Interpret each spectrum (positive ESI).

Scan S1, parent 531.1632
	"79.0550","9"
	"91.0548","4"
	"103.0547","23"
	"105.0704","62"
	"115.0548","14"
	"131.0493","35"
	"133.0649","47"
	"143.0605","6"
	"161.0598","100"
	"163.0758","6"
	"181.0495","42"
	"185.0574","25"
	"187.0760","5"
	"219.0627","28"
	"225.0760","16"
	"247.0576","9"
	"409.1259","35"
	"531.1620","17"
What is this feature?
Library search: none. Formula candidates: C28H28NaO9+ (score 0.24, explains 94%). Small ions: 143.0605 C9H7N2+, 115.0548 C9H7+, 105.0704 C8H9+, 103.0547 C8H7+. Energy setting: 27.5.

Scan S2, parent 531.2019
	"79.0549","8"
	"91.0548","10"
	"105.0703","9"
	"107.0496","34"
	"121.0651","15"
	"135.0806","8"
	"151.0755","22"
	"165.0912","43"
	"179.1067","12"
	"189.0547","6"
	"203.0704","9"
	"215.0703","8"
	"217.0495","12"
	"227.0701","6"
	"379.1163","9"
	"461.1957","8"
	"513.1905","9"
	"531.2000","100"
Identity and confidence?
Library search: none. No confident formula. Neutral losses: H2O to 513.1905. Small ions: 151.0755 C9H11O2+, 135.0806 C9H11O+, 121.0651 C8H9O+, 107.0496 C7H7O+, 105.0703 C8H9+, 91.0548 C7H7+. Commonly read as 91.0548 (benzyl or tropylium), though other structures fit. Energy setting: 27.5.

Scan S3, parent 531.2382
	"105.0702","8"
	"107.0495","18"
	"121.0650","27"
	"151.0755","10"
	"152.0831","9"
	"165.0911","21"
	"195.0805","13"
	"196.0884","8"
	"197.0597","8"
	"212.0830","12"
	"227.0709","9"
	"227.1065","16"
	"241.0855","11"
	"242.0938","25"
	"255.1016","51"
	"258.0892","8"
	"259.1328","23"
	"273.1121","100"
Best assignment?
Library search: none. Formula candidates: C32H35O7+ (score 0.81, explains 100%). If C32H35O7+: fragments: 273.1121 C16H17O4+, 259.1328 C16H19O3+, 255.1016 C16H15O3+, 241.0855 C15H13O3+, 227.1065 C15H15O2+, 227.0709 C14H11O3+, 197.0597 C13H9O2+, 195.0805 C14H11O+, 165.0911 C10H13O2+, 151.0755 C9H11O2+, 121.0650 C8H9O+, 107.0495 C7H7O+, 105.0702 C8H9+. Energy setting: 27.5.

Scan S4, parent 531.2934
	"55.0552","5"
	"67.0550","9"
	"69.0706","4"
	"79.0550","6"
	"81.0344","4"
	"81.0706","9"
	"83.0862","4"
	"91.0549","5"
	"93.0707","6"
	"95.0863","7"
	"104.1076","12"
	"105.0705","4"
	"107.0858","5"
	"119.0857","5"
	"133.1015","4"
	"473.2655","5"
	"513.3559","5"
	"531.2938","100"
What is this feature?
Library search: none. No confident formula. Small ions: 133.1015 C10H13+, 119.0857 C9H11+, 107.0858 C8H11+, 105.0705 C8H9+, 104.1076 C5H14NO+. Commonly read as 104.1076 (choline), though other structures fit. Energy setting: 27.5.

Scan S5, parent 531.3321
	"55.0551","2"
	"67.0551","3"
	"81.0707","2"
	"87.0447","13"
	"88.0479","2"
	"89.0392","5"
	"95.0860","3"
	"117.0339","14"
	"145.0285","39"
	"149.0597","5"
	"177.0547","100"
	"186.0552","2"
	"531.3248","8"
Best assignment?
Ion formula probably C31H47O7+. Energy setting: 27.5.
Chance of each structure: CCCCCC=CCC=CCCCCCCCC(=O)OCC(O)COC(=O)C=Cc1ccc(O)c(OC)c1 as [M+H]+ (13%); COc1cc(C=CC(=O)OCCCCCCCCC=CCCCCCCCC(=O)OC(CO)CO)ccc1O as [M+H-H2O]+ (4%); something else (83%)
Peak formulas, by exact mass: 87.0447 C4H7O2+; 89.0392 C7H5+; 117.0339 C8H5O+; 145.0285 C9H5O2+; 149.0597 C9H9O2+; 177.0547 C10H9O3+

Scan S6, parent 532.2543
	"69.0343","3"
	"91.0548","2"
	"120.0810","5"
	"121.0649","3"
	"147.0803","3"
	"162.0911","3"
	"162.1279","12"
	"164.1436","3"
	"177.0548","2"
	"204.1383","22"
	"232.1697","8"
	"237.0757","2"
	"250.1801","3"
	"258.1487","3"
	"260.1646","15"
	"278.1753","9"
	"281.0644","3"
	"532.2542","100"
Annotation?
Ion formula probably C28H38NO9+. Energy setting: 27.5.
Peak formulas, by exact mass: 69.0343 C4H5O+; 91.0548 C7H7+; 120.0810 C8H10N+; 121.0649 C8H9O+; 147.0803 C10H11O+; 162.0911 C10H12NO+; 162.1279 C11H16N+; 164.1436 C11H18N+; 177.0548 C10H9O3+; 204.1383 C13H18NO+; 232.1697 C15H22NO+; 237.0757 C12H13O5+; 250.1801 C15H24NO2+; 258.1487 C16H20NO2+; 260.1646 C16H22NO2+; 278.1753 C16H24NO3+; 532.2542 precursor

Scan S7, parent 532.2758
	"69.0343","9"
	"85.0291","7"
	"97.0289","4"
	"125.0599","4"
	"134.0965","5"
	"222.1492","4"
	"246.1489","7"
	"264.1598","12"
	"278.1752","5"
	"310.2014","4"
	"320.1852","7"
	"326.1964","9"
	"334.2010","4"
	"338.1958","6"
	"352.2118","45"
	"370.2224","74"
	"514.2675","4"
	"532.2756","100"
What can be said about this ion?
C25H42NO11+; most likely C25H41NO11 as [M+H]+. No structure assigned. Energy setting: 27.5.
Peak formulas, by exact mass: 69.0343 C4H5O+; 85.0291 C4H5O2+; 97.0289 C5H5O2+; 125.0599 C7H9O2+; 134.0965 C9H12N+; 222.1492 C13H20NO2+; 246.1489 C15H20NO2+; 264.1598 C15H22NO3+; 278.1752 C16H24NO3+; 310.2014 C17H28NO4+; 320.1852 C18H26NO4+; 326.1964 C17H28NO5+; 334.2010 C19H28NO4+; 338.1958 C18H28NO5+; 352.2118 C19H30NO5+; 370.2224 C19H32NO6+; 532.2756 precursor

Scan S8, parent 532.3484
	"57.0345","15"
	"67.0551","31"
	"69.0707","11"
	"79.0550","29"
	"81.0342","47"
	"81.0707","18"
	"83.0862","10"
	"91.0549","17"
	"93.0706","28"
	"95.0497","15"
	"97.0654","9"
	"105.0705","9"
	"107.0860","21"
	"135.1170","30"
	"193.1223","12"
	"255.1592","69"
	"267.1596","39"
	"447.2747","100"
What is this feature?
Ion formula probably C27H50NO9+. Energy setting: 27.5.
Peak formulas, by exact mass: 57.0345 C3H5O+; 67.0551 C5H7+; 69.0707 C5H9+; 79.0550 C6H7+; 81.0342 C5H5O+; 81.0707 C6H9+; 83.0862 C6H11+; 91.0549 C7H7+; 93.0706 C7H9+; 95.0497 C6H7O+; 97.0654 C6H9O+; 105.0705 C8H9+; 107.0860 C8H11+; 135.1170 C10H15+; 193.1223 C12H17O2+; 255.1592 C14H23O4+; 267.1596 C15H23O4+; 447.2747 C26H39O6+ (CH11NO3 lost)

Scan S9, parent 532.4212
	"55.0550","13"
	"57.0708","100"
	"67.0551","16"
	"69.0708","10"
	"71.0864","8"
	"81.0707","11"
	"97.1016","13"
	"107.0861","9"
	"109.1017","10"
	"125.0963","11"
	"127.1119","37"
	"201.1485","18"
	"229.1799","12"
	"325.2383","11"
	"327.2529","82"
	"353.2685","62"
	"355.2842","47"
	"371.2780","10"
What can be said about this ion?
Ion formula probably C29H58NO7+. Energy setting: 27.5.
Peak formulas, by exact mass: 55.0550 C4H7+; 57.0708 C4H9+; 67.0551 C5H7+; 69.0708 C5H9+; 71.0864 C5H11+; 81.0707 C6H9+; 97.1016 C7H13+; 107.0861 C8H11+; 109.1017 C8H13+; 125.0963 C8H13O+; 127.1119 C8H15O+; 201.1485 C11H21O3+; 229.1799 C13H25O3+; 327.2529 C19H35O4+; 355.2842 C21H39O4+; 371.2780 C21H39O5+

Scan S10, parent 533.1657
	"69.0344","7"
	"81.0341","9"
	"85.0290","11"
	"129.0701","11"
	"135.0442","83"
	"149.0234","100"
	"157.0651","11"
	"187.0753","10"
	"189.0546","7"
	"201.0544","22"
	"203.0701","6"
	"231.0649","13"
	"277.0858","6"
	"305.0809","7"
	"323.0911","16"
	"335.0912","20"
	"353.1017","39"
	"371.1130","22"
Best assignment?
[M+H]+ of C26H28O12; a weak lead is OCC1OC(OC2OC(c3ccc4c(c3)OCO4)C3COC(c4ccc5c(c4)OCO5)C23)C(O)C(O)C1O or something close to it. Energy setting: 27.5.
Chance of each structure for C26H28O12 [M+H]+: OCC1OC(OC2OC(c3ccc4c(c3)OCO4)C3COC(c4ccc5c(c4)OCO5)C23)C(O)C(O)C1O (24%); Sesaminol glucoside, OCC1OC(Oc2cc3c(cc2C2OCC4C(c5ccc6c(c5)OCO6)OCC24)OCO3)C(O)C(O)C1O (5%); something else (71%)
Peak formulas, by exact mass: 69.0344 C4H5O+; 81.0341 C5H5O+; 85.0290 C4H5O2+; 129.0701 C10H9+; 135.0442 C8H7O2+; 149.0234 C8H5O3+; 157.0651 C11H9O+; 187.0753 C12H11O2+; 189.0546 C11H9O3+; 201.0544 C12H9O3+; 203.0701 C12H11O3+; 231.0649 C13H11O4+; 277.0858 C18H13O3+; 305.0809 C19H13O4+; 323.0911 C19H15O5+; 335.0912 C20H15O5+; 353.1017 C20H17O6+; 371.1130 C20H19O7+

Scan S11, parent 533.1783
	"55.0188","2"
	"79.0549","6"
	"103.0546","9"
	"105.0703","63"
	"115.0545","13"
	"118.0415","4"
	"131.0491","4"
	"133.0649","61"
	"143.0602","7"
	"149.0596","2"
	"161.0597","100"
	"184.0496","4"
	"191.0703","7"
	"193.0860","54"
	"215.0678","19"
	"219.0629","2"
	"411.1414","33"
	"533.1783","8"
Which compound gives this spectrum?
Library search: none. Formula candidates: C26H25N6O7+ (score 0.10, explains 94%). Small ions: 143.0602 C9H7N2+, 115.0545 C9H7+, 105.0703 C8H9+, 103.0546 C8H7+. Energy setting: 27.5.

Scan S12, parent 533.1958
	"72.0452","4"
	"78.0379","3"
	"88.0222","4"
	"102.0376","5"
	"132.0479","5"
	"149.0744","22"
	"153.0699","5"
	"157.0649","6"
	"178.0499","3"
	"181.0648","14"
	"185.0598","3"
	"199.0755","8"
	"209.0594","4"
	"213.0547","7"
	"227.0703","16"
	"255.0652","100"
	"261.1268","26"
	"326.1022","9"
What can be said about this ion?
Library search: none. Formula candidates: C26H33N2O8S+ (score 0.45, explains 90%). Energy setting: 27.5.

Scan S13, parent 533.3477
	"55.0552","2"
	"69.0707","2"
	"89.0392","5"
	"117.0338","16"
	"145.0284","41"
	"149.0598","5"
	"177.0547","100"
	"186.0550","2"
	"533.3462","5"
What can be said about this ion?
[M+H]+ of C31H48O7; a weak lead is CCCCCCCCC=CCCCCCCCC(=O)OC(CO)COC(=O)C=Cc1ccc(O)c(OC)c1 or something close to it. Energy setting: 27.5.
Chance of each structure for C31H48O7 [M+H]+: CCCCCCCCC=CCCCCCCCC(=O)OC(CO)COC(=O)C=Cc1ccc(O)c(OC)c1 (13%); CCCCCCCCC=CCCCCCCCC(=O)OCC(O)COC(=O)C=Cc1ccc(O)c(OC)c1 (12%); something else (75%)
Peak formulas, by exact mass: 89.0392 C7H5+; 117.0338 C8H5O+; 145.0284 C9H5O2+; 149.0598 C9H9O2+; 177.0547 C10H9O3+; 533.3462 precursor

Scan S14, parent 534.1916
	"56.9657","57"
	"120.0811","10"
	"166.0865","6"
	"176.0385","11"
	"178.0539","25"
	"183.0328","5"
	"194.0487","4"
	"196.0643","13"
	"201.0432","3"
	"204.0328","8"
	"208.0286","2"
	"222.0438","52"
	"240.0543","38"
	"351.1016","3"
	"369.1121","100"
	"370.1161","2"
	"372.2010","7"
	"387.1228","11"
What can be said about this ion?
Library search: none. No confident formula. Small ions: 166.0865 C9H12NO2+, 120.0811 C8H10N+. Energy setting: 27.5.

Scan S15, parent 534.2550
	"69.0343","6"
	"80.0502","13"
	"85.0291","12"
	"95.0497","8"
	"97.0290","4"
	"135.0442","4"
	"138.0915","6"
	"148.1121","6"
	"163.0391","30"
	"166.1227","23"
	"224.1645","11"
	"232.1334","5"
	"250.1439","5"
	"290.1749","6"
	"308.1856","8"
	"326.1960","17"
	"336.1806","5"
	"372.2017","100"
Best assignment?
C24H40NO12+; most likely C24H39NO12 as [M+H]+. No structure assigned. Energy setting: 27.5.
Peak formulas, by exact mass: 69.0343 C4H5O+; 80.0502 C5H6N+; 85.0291 C4H5O2+; 95.0497 C6H7O+; 135.0442 C8H7O2+; 138.0915 C8H12NO+; 148.1121 C10H14N+; 163.0391 C9H7O3+; 166.1227 C10H16NO+; 224.1645 C13H22NO2+; 232.1334 C14H18NO2+; 250.1439 C14H20NO3+; 290.1749 C17H24NO3+; 308.1856 C17H26NO4+; 326.1960 C17H28NO5+; 336.1806 C18H26NO5+; 372.2017 C18H30NO7+

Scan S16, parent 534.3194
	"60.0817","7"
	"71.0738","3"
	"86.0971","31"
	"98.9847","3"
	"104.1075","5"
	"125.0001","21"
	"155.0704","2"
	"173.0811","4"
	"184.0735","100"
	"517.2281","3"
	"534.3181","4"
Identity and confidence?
Likely the lipid PC 18:2 (C26H48NO8P, [M+H]+). Energy setting: 27.5.
Peak formulas, by exact mass: 60.0817 C3H10N+; 86.0971 C5H12N+; 104.1075 C5H14NO+; 125.0001 C2H6O4P+; 184.0735 C5H15NO4P+; 534.3181 precursor

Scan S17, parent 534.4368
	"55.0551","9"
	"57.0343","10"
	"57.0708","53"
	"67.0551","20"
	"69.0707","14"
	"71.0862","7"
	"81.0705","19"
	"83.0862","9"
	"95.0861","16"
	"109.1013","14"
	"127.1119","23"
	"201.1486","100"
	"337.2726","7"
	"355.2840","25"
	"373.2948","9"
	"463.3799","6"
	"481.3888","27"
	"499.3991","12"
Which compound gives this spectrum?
Ion formula probably C29H60NO7+. Energy setting: 27.5.
Peak formulas, by exact mass: 55.0551 C4H7+; 57.0343 C3H5O+; 57.0708 C4H9+; 67.0551 C5H7+; 69.0707 C5H9+; 71.0862 C5H11+; 81.0705 C6H9+; 83.0862 C6H11+; 95.0861 C7H11+; 109.1013 C8H13+; 127.1119 C8H15O+; 201.1486 C11H21O3+; 373.2948 C21H41O5+; 463.3799 C29H51O4+ (H9NO3 lost); 481.3888 C29H53O5+ (2 H2O + NH3 lost); 499.3991 C29H55O6+ (H2O + NH3 lost)

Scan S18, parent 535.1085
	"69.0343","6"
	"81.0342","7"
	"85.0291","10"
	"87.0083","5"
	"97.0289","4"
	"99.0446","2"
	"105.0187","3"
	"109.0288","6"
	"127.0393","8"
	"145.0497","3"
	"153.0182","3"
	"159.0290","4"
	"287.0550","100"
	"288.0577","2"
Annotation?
[M+H]+ of C24H22O14; probably UNII-Y21Y84KXUM, O=C(O)CC(=O)OCC1OC(Oc2c(-c3ccc(O)cc3)oc3cc(O)cc(O)c3c2=O)C(O)C(O)C1O or a near isomer. Likely class: Flavonoids. Energy setting: 27.5.
Chance of each structure for C24H22O14 [M+H]+: UNII-Y21Y84KXUM, O=C(O)CC(=O)OCC1OC(Oc2c(-c3ccc(O)cc3)oc3cc(O)cc(O)c3c2=O)C(O)C(O)C1O (76%); something else (24%)
Peak formulas, by exact mass: 69.0343 C4H5O+; 81.0342 C5H5O+; 85.0291 C4H5O2+; 87.0083 C3H3O3+; 109.0288 C6H5O2+; 127.0393 C6H7O3+; 159.0290 C6H7O5+; 287.0550 C15H11O6+

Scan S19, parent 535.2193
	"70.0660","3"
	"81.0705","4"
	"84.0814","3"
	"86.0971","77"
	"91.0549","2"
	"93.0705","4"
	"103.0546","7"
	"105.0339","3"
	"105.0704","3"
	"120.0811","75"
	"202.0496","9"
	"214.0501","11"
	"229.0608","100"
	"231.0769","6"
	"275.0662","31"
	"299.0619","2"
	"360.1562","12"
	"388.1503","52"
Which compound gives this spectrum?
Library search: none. No confident formula. Small ions: 120.0811 C8H10N+, 103.0546 C8H7+. Commonly read as 120.0811 (phenylalanine immonium), though other structures fit. Energy setting: 27.5.

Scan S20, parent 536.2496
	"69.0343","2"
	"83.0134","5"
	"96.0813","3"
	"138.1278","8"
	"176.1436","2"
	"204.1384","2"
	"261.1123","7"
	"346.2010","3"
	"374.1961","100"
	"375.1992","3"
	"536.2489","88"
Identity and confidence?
Ion formula probably C27H38NO10+. Energy setting: 27.5.
Peak formulas, by exact mass: 83.0134 C4H3O2+; 138.1278 C9H16N+; 261.1123 C15H17O4+; 374.1961 C21H28NO5+; 536.2489 precursor

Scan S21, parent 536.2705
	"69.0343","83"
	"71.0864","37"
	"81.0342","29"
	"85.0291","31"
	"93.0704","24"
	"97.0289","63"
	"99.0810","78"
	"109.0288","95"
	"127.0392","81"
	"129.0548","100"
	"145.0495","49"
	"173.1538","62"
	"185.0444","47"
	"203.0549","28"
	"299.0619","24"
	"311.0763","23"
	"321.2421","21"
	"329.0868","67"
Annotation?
Ion formula probably C24H42NO12+. Energy setting: 27.5.
Peak formulas, by exact mass: 69.0343 C4H5O+; 71.0864 C5H11+; 81.0342 C5H5O+; 85.0291 C4H5O2+; 93.0704 C7H9+; 97.0289 C5H5O2+; 99.0810 C6H11O+; 109.0288 C6H5O2+; 127.0392 C6H7O3+; 129.0548 C6H9O3+; 145.0495 C6H9O4+; 173.1538 C10H21O2+; 185.0444 C8H9O5+; 203.0549 C8H11O6+; 299.0619 C9H15O11+; 321.2421 C20H33O3+

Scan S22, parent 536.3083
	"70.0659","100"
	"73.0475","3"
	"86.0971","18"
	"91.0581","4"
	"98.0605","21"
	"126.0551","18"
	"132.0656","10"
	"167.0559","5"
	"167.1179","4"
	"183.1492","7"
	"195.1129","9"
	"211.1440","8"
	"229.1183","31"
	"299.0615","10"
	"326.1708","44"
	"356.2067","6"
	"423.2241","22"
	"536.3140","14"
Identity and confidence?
Ion formula probably C26H42N5O7+. Energy setting: 27.5.
Peak formulas, by exact mass: 70.0659 C4H8N+; 86.0971 C5H12N+; 98.0605 C5H8NO+; 126.0551 C6H8NO2+; 132.0656 C5H10NO3+; 183.1492 C10H19N2O+; 195.1129 C10H15N2O2+; 211.1440 C11H19N2O2+; 229.1183 C10H17N2O4+; 299.0615 C10H11N4O7+; 326.1708 C15H24N3O5+; 356.2067 C18H30NO6+; 423.2241 C20H31N4O6+; 536.3140 precursor

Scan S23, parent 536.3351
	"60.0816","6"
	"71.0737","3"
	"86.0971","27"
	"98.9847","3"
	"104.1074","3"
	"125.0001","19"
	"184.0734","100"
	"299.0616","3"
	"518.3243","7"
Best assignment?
C26H51NO8P+; most likely C26H50NO8P as [M+H]+. No structure assigned. Likely class: Glycerophospholipids. Energy setting: 27.5.
Peak formulas, by exact mass: 60.0816 C3H10N+; 86.0971 C5H12N+; 125.0001 C2H6O4P+; 184.0734 C5H15NO4P+; 518.3243 C26H49NO7P+ (H2O lost)

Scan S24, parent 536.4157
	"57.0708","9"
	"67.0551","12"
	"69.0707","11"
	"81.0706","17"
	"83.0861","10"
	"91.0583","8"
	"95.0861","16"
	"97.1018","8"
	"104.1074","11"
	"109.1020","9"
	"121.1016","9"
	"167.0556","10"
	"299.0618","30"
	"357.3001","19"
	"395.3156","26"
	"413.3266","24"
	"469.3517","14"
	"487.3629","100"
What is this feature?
Ion formula probably C28H58NO8+. Energy setting: 27.5.
Peak formulas, by exact mass: 57.0708 C4H9+; 67.0551 C5H7+; 69.0707 C5H9+; 81.0706 C6H9+; 83.0861 C6H11+; 95.0861 C7H11+; 97.1018 C7H13+; 109.1020 C8H13+; 121.1016 C9H13+; 167.0556 C5H11O6+; 357.3001 C21H41O4+; 469.3517 C27H49O6+ (CH9NO2 lost); 487.3629 C27H51O7+ (CH7NO lost)

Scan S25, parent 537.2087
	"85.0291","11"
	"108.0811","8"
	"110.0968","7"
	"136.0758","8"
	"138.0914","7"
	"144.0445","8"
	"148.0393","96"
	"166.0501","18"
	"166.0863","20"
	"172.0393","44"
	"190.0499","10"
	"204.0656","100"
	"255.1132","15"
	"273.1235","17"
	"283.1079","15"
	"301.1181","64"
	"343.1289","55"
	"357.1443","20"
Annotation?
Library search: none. Formula candidates: C25H33N2O11+ (score 0.21, explains 97%). Neutral losses: C6H12O6 to 357.1443. Small ions: 138.0914 C8H12NO+, 136.0758 C8H10NO+, 110.0968 C7H12N+, 108.0811 C7H10N+, 85.0291 C4H5O2+. Energy setting: 27.5.

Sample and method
Organism listed for the study: Stemona japonica
Instrument: Q Exactive
Title: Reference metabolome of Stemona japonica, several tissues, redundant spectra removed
